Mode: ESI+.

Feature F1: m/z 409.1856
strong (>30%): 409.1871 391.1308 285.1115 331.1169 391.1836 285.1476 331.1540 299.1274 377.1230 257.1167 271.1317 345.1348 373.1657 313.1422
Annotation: Likely formula C21H28O8 ([M+H]+, ion C21H29O8+). (p = 0.92). tR 5.7 min.
Peak assignments: 257.1167 C16H17O3+; 299.1274 C18H19O4+; 331.1540 C19H23O5+ (loss of C2H6O3); 345.1348 C19H21O6+ (loss of C2H8O2); 373.1657 C21H25O6+ (loss of 2 H2O); 409.1871 precursor

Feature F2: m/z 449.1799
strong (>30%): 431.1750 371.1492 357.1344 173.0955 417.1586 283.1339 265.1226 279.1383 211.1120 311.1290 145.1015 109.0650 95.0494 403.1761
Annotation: Ion formula C23H29O9+; adduct and structure open. This scan alone may not settle the call. (p = 0.94). tR 5.9 min.
Peak assignments: 95.0494 C6H7O+; 109.0650 C7H9O+; 145.1015 C11H13+; 173.0955 C12H13O+; 211.1120 C15H15O+; 265.1226 C18H17O2+; 279.1383 C19H19O2+; 283.1339 C18H19O3+; 311.1290 C19H19O4+; 357.1344 C20H21O6+ (loss of C3H8O3); 371.1492 C21H23O6+ (loss of C2H6O3); 403.1761 C22H27O7+ (loss of CH2O2)

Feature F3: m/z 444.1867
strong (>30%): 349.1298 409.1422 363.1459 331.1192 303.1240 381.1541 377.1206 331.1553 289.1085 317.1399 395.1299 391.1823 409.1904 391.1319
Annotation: Likely formula C20H26O10 ([M+NH4]+, ion C20H30NO10+). tR 6.0 min.

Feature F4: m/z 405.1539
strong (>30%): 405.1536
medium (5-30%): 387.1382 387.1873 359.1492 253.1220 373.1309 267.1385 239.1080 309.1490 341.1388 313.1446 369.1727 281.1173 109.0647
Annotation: Tentative composition C21H25O8+. This scan alone may not settle the call. (p = 0.84). tR 6.0 min.
Peak assignments: 109.0647 C7H9O+; 253.1220 C17H17O2+; 267.1385 C18H19O2+; 281.1173 C18H17O3+; 309.1490 C20H21O3+ (loss of CH4O5); 313.1446 C19H21O4+ (loss of C2H4O4); 341.1388 C20H21O5+ (loss of CH2O2 + H2O); 359.1492 C20H23O6+ (loss of CH2O2); 405.1536 precursor

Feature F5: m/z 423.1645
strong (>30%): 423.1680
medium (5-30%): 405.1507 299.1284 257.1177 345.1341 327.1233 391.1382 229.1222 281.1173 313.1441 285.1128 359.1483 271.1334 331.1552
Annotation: Likely formula C21H26O9 ([M+H]+, ion C21H27O9+). (p = 0.85). tR 6.0 min.
Peak assignments: 229.1222 C15H17O2+; 257.1177 C16H17O3+; 271.1334 C17H19O3+; 281.1173 C18H17O3+; 285.1128 C17H17O4+; 299.1284 C18H19O4+; 313.1441 C19H21O4+; 327.1233 C19H19O5+ (loss of C2H8O4); 331.1552 C19H23O5+ (loss of C2H4O4); 345.1341 C19H21O6+ (loss of C2H6O3); 359.1483 C20H23O6+ (loss of CH2O2 + H2O); 391.1382 C20H23O8+ (loss of CH4O); 423.1680 precursor

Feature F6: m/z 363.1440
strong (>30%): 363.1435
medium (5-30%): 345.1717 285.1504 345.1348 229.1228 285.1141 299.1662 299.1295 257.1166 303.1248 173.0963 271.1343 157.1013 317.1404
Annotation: Likely formula C19H22O7 ([M+H]+, ion C19H23O7+). (p = 0.82). tR 6.1 min.
Peak assignments: 157.1013 C12H13+; 173.0963 C12H13O+; 229.1228 C15H17O2+; 257.1166 C16H17O3+; 345.1348 C19H21O6+ (loss of H2O); 363.1435 precursor

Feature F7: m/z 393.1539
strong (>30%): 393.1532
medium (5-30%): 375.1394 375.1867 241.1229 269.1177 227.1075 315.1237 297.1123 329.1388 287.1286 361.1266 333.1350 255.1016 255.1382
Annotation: Ion formula C20H25O8+; adduct and structure open. This scan alone may not settle the call. (p = 0.96). tR 6.1 min.
Peak assignments: 227.1075 C15H15O2+; 241.1229 C16H17O2+; 255.1016 C16H15O3+; 255.1382 C17H19O2+; 269.1177 C17H17O3+; 287.1286 C17H19O4+; 297.1123 C18H17O4+ (loss of C2H8O4); 315.1237 C18H19O5+ (loss of C2H6O3); 329.1388 C19H21O5+ (loss of CH2O2 + H2O); 393.1532 precursor

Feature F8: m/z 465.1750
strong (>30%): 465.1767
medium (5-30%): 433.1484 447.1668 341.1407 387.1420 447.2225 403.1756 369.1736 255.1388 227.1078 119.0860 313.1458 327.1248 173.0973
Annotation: Tentative composition C23H29O10+. This scan alone may not settle the call. (p = 0.83). tR 6.1 min.
Peak assignments: 119.0860 C9H11+; 173.0973 C12H13O+; 227.1078 C15H15O2+; 255.1388 C17H19O2+; 403.1756 C22H27O7+ (loss of CH2O3); 447.1668 C23H27O9+ (loss of H2O); 465.1767 precursor

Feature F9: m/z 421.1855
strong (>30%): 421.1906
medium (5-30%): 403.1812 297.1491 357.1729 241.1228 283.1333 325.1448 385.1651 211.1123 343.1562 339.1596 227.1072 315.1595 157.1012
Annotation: Likely formula C22H28O8 ([M+H]+, ion C22H29O8+). (p = 0.90). tR 6.1 min.
Peak assignments: 157.1012 C12H13+; 211.1123 C15H15O+; 227.1072 C15H15O2+; 241.1228 C16H17O2+; 283.1333 C18H19O3+; 297.1491 C19H21O3+; 315.1595 C19H23O4+; 325.1448 C20H21O4+ (loss of C2H8O4); 339.1596 C21H23O4+ (loss of CH6O4); 385.1651 C22H25O6+ (loss of 2 H2O); 421.1906 precursor

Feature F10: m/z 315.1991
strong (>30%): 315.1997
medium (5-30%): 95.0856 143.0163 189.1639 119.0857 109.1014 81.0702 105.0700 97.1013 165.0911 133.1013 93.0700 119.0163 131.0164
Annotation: Tentative formulas, best first: C17H31O3S+ (92% of fragment height). Low-mass fragments fit 109.1014 C8H13+, 105.0700 C8H9+, 97.1013 C7H13+, 95.0856 C7H11+, 93.0700 C7H9+, 81.0702 C6H9+. tR 6.1 min.

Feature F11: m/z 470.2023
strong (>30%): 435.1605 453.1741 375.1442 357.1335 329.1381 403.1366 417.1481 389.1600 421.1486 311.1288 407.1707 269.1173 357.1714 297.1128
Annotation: Likely formula C22H28O10 ([M+NH4]+, ion C22H32NO10+). (p = 0.96). tR 6.2 min.
Peak assignments: 311.1288 C19H19O4+; 329.1381 C19H21O5+; 357.1335 C20H21O6+; 375.1442 C20H23O7+ (loss of C2H9NO3); 389.1600 C21H25O7+ (loss of CH7NO3); 407.1707 C21H27O8+ (loss of CH5NO2)

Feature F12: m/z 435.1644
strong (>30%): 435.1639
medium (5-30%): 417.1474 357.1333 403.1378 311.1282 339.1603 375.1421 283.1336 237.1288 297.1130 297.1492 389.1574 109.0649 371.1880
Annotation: Likely metal adduct ion. (p = 0.58). tR 6.2 min.

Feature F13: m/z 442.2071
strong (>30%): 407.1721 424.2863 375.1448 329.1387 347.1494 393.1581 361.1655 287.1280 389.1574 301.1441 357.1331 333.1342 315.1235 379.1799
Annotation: Likely formula C21H28O9 ([M+NH4]+, ion C21H32NO9+). (p = 0.97). tR 6.3 min.
Peak assignments: 301.1441 C18H21O4+; 315.1235 C18H19O5+; 329.1387 C19H21O5+; 333.1342 C18H21O6+; 347.1494 C19H23O6+ (loss of C2H9NO3); 357.1331 C20H21O6+ (loss of CH11NO3); 361.1655 C20H25O6+ (loss of CH7NO3); 375.1448 C20H23O7+ (loss of CH9NO2)

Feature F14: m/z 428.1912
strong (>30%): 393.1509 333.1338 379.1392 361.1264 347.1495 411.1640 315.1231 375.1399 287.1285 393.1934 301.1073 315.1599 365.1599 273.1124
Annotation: Likely formula C20H26O9 ([M+NH4]+, ion C20H30NO9+). (p = 0.95). tR 6.4 min.
Peak assignments: 287.1285 C17H19O4+; 301.1073 C17H17O5+; 315.1231 C18H19O5+; 315.1599 C19H23O4+; 333.1338 C18H21O6+ (loss of C2H9NO3); 347.1495 C19H23O6+ (loss of CH7NO3); 365.1599 C19H25O7+ (loss of CH5NO2); 379.1392 C19H23O8+ (loss of CH7NO)

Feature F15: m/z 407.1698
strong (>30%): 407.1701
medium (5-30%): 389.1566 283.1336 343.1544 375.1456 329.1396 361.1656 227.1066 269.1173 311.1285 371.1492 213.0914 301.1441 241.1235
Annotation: Likely formula C21H26O8 ([M+H]+, ion C21H27O8+). (p = 0.85). tR 6.4 min.
Peak assignments: 213.0914 C14H13O2+; 227.1066 C15H15O2+; 241.1235 C16H17O2+; 269.1173 C17H17O3+; 283.1336 C18H19O3+; 301.1441 C18H21O4+; 311.1285 C19H19O4+ (loss of C2H8O4); 329.1396 C19H21O5+ (loss of C2H6O3); 343.1544 C20H23O5+ (loss of CH2O2 + H2O); 361.1656 C20H25O6+ (loss of CH2O2); 371.1492 C21H23O6+ (loss of 2 H2O); 407.1701 precursor

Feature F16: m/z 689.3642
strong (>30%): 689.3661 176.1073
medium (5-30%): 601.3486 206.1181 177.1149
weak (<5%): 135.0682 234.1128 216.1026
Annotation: Tentative formulas, best first: C36H53N2O11+ (80% of fragment height). tR 6.4 min.

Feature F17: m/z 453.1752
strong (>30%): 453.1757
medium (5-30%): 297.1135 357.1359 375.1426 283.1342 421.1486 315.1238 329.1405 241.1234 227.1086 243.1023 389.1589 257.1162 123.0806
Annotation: Likely formula C22H28O10 ([M+H]+, ion C22H29O10+). This scan alone may not settle the call. (p = 0.80). tR 6.4 min.
Peak assignments: 123.0806 C8H11O+; 241.1234 C16H17O2+; 243.1023 C15H15O3+; 283.1342 C18H19O3+; 315.1238 C18H19O5+; 389.1589 C21H25O7+ (loss of CH2O2 + H2O); 453.1757 precursor

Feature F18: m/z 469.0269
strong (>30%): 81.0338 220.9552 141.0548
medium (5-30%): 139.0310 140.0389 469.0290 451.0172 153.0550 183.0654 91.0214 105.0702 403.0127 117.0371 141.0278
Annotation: Mass differences fit H2O to 451.0172. Low-mass fragments fit 153.0550 C8H9O3+, 141.0548 C7H9O3+, 105.0702 C8H9+, 81.0338 C5H5O+. tR 6.5 min.

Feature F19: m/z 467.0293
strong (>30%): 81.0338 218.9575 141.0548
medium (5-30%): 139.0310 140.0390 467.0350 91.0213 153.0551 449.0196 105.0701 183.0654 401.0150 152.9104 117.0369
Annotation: Mass differences fit H2O to 449.0196. Low-mass fragments fit 153.0551 C8H9O3+, 141.0548 C7H9O3+, 105.0701 C8H9+, 81.0338 C5H5O+. tR 6.6 min.

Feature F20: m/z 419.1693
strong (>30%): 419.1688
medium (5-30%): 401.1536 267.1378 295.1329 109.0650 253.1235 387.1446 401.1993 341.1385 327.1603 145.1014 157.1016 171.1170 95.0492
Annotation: Tentative composition C22H27O8+. This scan alone may not settle the call. (p = 0.88). tR 6.6 min.
Peak assignments: 95.0492 C6H7O+; 109.0650 C7H9O+; 145.1014 C11H13+; 157.1016 C12H13+; 171.1170 C13H15+; 253.1235 C17H17O2+; 267.1378 C18H19O2+; 295.1329 C19H19O3+; 327.1603 C20H23O4+ (loss of C2H4O4); 341.1385 C20H21O5+ (loss of C2H6O3); 387.1446 C21H23O7+ (loss of CH4O); 419.1688 precursor

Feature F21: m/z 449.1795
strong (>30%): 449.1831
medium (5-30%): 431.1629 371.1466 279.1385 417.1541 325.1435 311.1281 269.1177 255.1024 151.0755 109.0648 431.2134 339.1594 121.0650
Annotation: Tentative composition C23H29O9+. This scan alone may not settle the call. (p = 0.80). tR 6.6 min.
Peak assignments: 109.0648 C7H9O+; 121.0650 C8H9O+; 151.0755 C9H11O2+; 255.1024 C16H15O3+; 269.1177 C17H17O3+; 279.1385 C19H19O2+; 311.1281 C19H19O4+; 325.1435 C20H21O4+; 339.1594 C21H23O4+; 417.1541 C22H25O8+ (loss of CH4O); 449.1831 precursor

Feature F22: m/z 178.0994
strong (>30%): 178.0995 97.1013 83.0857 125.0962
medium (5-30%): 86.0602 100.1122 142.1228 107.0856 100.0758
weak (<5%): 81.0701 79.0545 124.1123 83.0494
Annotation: Tentatively 8-chlorooctanamide, NC(=O)CCCCCCCCl (C8H16ClNO, [M+H]+). (p = 0.64). tR 6.7 min.
Peak assignments: 79.0545 C6H7+ (loss of C2H10ClNO); 81.0701 C6H9+ (loss of C2H8ClNO); 83.0857 C6H11+ (loss of C2H6ClNO); 86.0602 C4H8NO+ (loss of C4H9Cl); 97.1013 C7H13+ (loss of CH4ClNO); 100.0758 C5H10NO+ (loss of C3H7Cl); 100.1122 C6H14N+ (loss of C2H3ClO); 142.1228 C8H16NO+ (loss of HCl); 178.0995 precursor
Possible structures for C8H16ClNO [M+H]+ (probability): 8-chlorooctanamide, NC(=O)CCCCCCCCl 0.64; something else 0.36

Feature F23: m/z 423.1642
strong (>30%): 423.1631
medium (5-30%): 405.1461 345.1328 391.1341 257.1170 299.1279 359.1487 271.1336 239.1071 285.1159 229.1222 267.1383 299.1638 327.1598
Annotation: Ion formula C21H27O9+; adduct and structure open. This scan alone may not settle the call. (p = 0.93). tR 6.7 min.
Peak assignments: 229.1222 C15H17O2+; 239.1071 C16H15O2+; 257.1170 C16H17O3+; 267.1383 C18H19O2+; 271.1336 C17H19O3+; 299.1279 C18H19O4+; 299.1638 C19H23O3+; 327.1598 C20H23O4+ (loss of CH4O5); 345.1328 C19H21O6+ (loss of C2H6O3); 359.1487 C20H23O6+ (loss of CH2O2 + H2O); 423.1631 precursor

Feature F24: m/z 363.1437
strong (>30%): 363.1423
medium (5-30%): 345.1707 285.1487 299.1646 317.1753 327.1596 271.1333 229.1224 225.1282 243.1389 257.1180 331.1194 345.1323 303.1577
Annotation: Likely formula C19H22O7 ([M+H]+, ion C19H23O7+). (p = 0.88). tR 6.7 min.
Peak assignments: 225.1282 C16H17O+; 229.1224 C15H17O2+; 243.1389 C16H19O2+; 257.1180 C16H17O3+; 271.1333 C17H19O3+ (loss of C2H4O4); 285.1487 C18H21O3+ (loss of CH2O4); 363.1423 precursor

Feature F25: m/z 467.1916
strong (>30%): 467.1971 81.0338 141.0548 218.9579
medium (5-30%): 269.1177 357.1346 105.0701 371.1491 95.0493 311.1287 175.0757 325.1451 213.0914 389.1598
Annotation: Low-mass fragments fit 141.0548 C7H9O3+, 105.0701 C8H9+, 95.0493 C6H7O+, 81.0338 C5H5O+. tR 6.7 min.

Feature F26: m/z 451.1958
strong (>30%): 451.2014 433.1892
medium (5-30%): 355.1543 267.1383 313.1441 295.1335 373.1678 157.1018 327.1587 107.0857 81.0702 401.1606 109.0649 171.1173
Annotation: Ion formula C23H31O9+; adduct and structure open. This scan alone may not settle the call. (p = 0.96). tR 6.8 min.
Peak assignments: 81.0702 C6H9+; 107.0857 C8H11+; 109.0649 C7H9O+; 157.1018 C12H13+; 171.1173 C13H15+; 267.1383 C18H19O2+; 313.1441 C19H21O4+; 327.1587 C20H23O4+; 355.1543 C21H23O5+ (loss of C2H8O4); 401.1606 C22H25O7+ (loss of CH6O2); 451.2014 precursor

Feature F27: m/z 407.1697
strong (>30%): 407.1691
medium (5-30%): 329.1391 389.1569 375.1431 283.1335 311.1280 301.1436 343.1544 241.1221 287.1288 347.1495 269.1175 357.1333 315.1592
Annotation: Likely formula C21H26O8 ([M+H]+, ion C21H27O8+). (p = 0.86). tR 6.8 min.
Peak assignments: 241.1221 C16H17O2+; 269.1175 C17H17O3+; 283.1335 C18H19O3+; 287.1288 C17H19O4+; 301.1436 C18H21O4+; 311.1280 C19H19O4+ (loss of C2H8O4); 315.1592 C19H23O4+ (loss of C2H4O4); 329.1391 C19H21O5+ (loss of C2H6O3); 343.1544 C20H23O5+ (loss of CH2O2 + H2O); 347.1495 C19H23O6+ (loss of C2H4O2); 357.1333 C20H21O6+ (loss of CH6O2); 407.1691 precursor

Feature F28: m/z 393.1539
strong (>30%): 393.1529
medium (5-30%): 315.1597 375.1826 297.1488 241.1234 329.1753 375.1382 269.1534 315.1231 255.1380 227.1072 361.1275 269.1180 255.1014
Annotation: Likely formula C20H24O8 ([M+H]+, ion C20H25O8+). (p = 0.85). tR 6.8 min.
Peak assignments: 227.1072 C15H15O2+; 241.1234 C16H17O2+; 255.1014 C16H15O3+; 255.1380 C17H19O2+; 269.1180 C17H17O3+; 269.1534 C18H21O2+; 297.1488 C19H21O3+ (loss of CH4O5); 315.1231 C18H19O5+ (loss of C2H6O3); 315.1597 C19H23O4+ (loss of CH2O4); 393.1529 precursor

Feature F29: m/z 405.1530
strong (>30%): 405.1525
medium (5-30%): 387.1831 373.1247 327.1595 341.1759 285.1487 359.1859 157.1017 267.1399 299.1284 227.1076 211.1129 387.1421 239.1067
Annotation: Tentative composition C19H26NaO8+. This ion alone may not settle the call. (p = 0.71). tR 6.9 min.
Peak assignments: 157.1017 C12H13+; 211.1129 C15H15O+; 227.1076 C15H15O2+; 239.1067 C16H15O2+; 285.1487 C18H21O3+; 299.1284 C18H19O4+; 387.1421 C19H24NaO7+ (loss of H2O); 405.1525 precursor

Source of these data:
Source given for the study: environmental samples
Acquired on: Q Exactive
Method: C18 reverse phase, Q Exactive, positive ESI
Extract: solid phase extraction (PPL), methanol
Material: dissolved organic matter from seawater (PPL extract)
Project: Lab ETNP 2017 and 2018
Keywords: DOM, marine metabolomes
